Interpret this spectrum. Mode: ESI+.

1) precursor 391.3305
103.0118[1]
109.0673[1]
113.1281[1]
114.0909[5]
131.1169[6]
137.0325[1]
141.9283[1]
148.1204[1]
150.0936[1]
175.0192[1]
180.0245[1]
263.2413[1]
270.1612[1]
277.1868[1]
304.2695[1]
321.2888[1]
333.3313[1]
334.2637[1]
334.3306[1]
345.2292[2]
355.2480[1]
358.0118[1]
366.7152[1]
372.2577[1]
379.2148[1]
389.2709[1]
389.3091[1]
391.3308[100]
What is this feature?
Tentative composition C22H44N2NaO2+. Another ion of the same compound would help confirm this. Observed at 6.4 min.

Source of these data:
Organism or sample type: Homo sapiens
Acquired on: impact
Study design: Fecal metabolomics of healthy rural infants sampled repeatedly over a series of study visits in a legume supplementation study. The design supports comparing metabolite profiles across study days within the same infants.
Time: day 2
Method: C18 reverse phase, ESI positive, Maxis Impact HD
Clinical group: healthy
Extract: ethanol-water (9:1)
Material: feces
Study: Malawi Legume Study
Tags: Stool, metabolomics
